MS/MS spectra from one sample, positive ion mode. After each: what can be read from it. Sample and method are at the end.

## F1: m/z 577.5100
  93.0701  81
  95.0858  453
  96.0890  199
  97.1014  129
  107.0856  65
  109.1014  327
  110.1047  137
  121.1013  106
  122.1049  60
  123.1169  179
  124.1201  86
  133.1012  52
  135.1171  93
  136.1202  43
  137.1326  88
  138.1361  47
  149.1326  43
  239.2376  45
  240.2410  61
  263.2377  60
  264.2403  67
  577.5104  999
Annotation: Small ions: 149.1326 C11H17+, 137.1326 C10H17+, 135.1171 C10H15+, 133.1012 C10H13+, 123.1169 C9H15+, 121.1013 C9H13+, 109.1014 C8H13+, 107.0856 C8H11+, 97.1014 C7H13+, 95.0858 C7H11+, 93.0701 C7H9+. Retention 2541 s.

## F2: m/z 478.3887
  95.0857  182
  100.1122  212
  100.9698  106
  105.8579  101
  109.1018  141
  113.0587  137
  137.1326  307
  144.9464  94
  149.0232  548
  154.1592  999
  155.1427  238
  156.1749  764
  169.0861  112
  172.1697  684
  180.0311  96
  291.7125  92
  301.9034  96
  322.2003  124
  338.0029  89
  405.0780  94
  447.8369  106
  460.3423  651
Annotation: Best ion formula, uncertain: C29H52NO4+. This scan alone may not settle the call. Retention 2534 s.
Annotated peaks: 322.2003: C18H28NO4+; 172.1697: C10H22NO+; 169.0861: C9H13O3+; 156.1749: C10H22N+; 155.1427: C10H19O+; 154.1592: C10H20N+; 149.0232: C8H5O3+; 137.1326: C10H17+; 109.1018: C8H13+; 95.0857: C7H11+

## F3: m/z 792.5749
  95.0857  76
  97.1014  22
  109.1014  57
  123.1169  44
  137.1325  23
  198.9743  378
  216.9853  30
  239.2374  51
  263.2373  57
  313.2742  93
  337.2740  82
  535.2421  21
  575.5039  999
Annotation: Best ion formula, uncertain: C42H83NO10P+. Retention 2595 s.
Annotated peaks: 575.5039: C37H67O4+; 337.2740: C21H37O3+; 313.2742: C19H37O3+; 263.2373: C18H31O+; 239.2374: C16H31O+; 123.1169: C9H15+; 109.1014: C8H13+; 95.0857: C7H11+

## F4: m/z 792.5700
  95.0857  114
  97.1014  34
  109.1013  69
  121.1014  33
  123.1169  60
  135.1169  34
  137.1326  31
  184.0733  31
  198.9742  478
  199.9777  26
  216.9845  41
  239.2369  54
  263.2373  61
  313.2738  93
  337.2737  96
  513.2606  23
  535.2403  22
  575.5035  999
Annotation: Best ion formula, uncertain: C42H83NO10P+. Retention 2537 s.
Annotated peaks: 575.5035: C37H67O4+; 337.2737: C21H37O3+; 313.2738: C19H37O3+; 263.2373: C18H31O+; 239.2369: C16H31O+; 123.1169: C9H15+; 109.1013: C8H13+; 95.0857: C7H11+

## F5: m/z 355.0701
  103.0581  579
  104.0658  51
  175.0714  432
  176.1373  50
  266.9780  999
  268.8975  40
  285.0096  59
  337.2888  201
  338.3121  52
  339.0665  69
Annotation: Likely siloxane background ion. This scan alone may not settle the call. Retention 2585 s.

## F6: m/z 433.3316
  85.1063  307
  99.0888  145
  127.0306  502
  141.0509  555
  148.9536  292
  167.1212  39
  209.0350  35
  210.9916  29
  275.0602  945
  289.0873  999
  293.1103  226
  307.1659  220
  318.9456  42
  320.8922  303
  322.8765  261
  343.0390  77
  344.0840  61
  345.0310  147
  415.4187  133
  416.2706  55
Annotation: Best ion formula, uncertain: C27H45O4+. This scan alone may not settle the call. Some main peaks are unassigned, so the spectrum may be mixed. Retention 2598 s.

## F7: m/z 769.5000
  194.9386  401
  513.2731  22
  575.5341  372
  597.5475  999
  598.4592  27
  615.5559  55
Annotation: Likely formula C40H75O10P ([M+Na]+, ion C40H75NaO10P+). Likely class: Glycerophospholipids. This scan alone may not settle the call. Retention 2544 s.
Annotated peaks: 615.5559: C37H75O6+; 597.5475: C37H73O5+

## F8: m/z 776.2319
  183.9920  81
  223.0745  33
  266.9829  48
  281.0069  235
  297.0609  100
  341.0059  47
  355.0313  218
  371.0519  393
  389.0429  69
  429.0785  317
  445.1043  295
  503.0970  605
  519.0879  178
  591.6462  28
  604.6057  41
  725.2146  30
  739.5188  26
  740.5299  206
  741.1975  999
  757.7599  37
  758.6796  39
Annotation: Likely siloxane background ion. This scan alone may not settle the call. Retention 2558 s.

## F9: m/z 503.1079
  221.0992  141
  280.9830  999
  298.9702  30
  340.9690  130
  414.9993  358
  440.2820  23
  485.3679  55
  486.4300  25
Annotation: Likely siloxane background ion. This scan alone may not settle the call. Retention 2584 s.

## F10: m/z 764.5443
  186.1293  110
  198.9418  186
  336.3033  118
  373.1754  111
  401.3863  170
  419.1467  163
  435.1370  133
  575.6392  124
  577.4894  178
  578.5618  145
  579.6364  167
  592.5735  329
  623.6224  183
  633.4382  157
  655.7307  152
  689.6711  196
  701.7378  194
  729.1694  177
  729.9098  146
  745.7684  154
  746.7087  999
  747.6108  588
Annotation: Best ion formula, uncertain: C40H79NO10P+. Some main peaks are unassigned, so the spectrum may be mixed. Retention 2595 s.

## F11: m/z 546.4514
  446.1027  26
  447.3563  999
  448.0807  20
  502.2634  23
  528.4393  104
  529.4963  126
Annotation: Best ion formula, uncertain: C34H60NO4+. This scan alone may not settle the call. Some main peaks are unassigned, so the spectrum may be mixed. Retention 2629 s.

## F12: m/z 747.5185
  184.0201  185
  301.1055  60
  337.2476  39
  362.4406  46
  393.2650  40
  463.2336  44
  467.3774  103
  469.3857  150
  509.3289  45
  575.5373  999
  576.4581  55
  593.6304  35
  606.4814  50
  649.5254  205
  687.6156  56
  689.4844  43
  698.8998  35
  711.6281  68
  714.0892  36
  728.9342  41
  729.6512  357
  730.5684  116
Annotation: Best ion formula, uncertain: C40H76O10P+. This scan alone may not settle the call. Retention 2541 s.

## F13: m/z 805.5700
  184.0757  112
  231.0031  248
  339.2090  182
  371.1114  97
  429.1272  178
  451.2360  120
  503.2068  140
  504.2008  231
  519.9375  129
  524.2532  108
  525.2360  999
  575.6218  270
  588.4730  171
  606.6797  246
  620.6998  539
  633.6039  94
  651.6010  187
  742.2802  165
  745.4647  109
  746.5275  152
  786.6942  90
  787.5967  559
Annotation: Best ion formula, uncertain: C42H82N2O10P+. Some main peaks are unassigned, so the spectrum may be mixed. Retention 2545 s.

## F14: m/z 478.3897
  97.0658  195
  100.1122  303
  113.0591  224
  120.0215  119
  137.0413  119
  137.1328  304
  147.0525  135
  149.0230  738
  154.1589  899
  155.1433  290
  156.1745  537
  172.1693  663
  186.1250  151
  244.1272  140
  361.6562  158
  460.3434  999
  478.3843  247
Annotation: Best ion formula, uncertain: C29H52NO4+. This ion alone may not settle the call. Retention 2619 s.
Annotated peaks: 478.3843: C29H52NO4+ precursor; 172.1693: C10H22NO+; 156.1745: C10H22N+; 155.1433: C10H19O+; 154.1589: C10H20N+; 149.0230: C8H5O3+; 137.1328: C10H17+; 120.0215: C7H4O2+•; 113.0591: C6H9O2+; 97.0658: C6H9O+

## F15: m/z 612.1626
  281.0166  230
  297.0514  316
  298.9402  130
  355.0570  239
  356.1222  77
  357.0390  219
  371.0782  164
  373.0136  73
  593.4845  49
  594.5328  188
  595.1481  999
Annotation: Likely siloxane background ion. This scan alone may not settle the call. Retention 2562 s.

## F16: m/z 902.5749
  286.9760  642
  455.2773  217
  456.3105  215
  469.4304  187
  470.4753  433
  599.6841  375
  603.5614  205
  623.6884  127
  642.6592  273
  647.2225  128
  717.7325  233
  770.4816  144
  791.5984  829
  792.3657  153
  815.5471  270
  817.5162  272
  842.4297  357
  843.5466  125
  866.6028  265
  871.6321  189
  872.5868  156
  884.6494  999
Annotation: Best ion formula, uncertain: C47H85NO13P+. Retention 2594 s.

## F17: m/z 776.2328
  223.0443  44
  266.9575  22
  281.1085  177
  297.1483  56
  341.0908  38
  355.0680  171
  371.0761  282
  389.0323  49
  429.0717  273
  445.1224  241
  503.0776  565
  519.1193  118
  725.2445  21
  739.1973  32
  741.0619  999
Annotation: Likely siloxane background ion. This scan alone may not settle the call. Retention 2616 s.

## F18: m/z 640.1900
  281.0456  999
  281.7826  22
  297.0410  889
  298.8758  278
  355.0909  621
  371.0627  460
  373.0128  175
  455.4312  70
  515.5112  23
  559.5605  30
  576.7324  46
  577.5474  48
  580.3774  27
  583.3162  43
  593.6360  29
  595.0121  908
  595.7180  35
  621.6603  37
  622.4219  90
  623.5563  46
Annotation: Likely siloxane background ion. This scan alone may not settle the call. Retention 2563 s.

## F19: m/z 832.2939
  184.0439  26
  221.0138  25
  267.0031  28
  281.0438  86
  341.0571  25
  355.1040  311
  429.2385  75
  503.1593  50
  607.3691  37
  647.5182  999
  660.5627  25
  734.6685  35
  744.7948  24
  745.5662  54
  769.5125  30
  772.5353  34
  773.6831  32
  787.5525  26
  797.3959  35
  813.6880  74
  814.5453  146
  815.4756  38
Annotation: Likely siloxane background ion. This scan alone may not settle the call. Retention 2586 s.

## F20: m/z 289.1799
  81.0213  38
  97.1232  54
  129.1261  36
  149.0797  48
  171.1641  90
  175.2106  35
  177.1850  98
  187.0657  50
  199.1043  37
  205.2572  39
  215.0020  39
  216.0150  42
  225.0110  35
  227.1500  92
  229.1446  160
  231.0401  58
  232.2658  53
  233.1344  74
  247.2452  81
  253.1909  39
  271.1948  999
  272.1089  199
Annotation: Ion formula C18H25O3+; adduct and structure open. This scan alone may not settle the call. Some main peaks are unassigned, so the spectrum may be mixed. Retention 2642 s.

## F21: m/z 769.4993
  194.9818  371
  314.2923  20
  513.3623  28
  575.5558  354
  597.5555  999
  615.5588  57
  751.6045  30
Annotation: Best ion formula, uncertain: C40H75NaO10P+. This ion alone may not settle the call. Retention 2613 s.

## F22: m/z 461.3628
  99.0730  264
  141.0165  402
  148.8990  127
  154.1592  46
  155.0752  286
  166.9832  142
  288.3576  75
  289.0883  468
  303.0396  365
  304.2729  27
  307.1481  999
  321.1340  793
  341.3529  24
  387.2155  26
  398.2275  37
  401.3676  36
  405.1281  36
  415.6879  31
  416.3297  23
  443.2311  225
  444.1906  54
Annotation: Ion formula C29H49O4+; adduct and structure open. This scan alone may not settle the call. Some main peaks are unassigned, so the spectrum may be mixed. Retention 2625 s.

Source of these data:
Organism: Mus musculus
MS platform: LTQ Orbitrap Velos
This injection: material: lung; time: 2 days; method: lipidomics LC-MS/MS positive mode, LTQ Orbitrap Velos
Project: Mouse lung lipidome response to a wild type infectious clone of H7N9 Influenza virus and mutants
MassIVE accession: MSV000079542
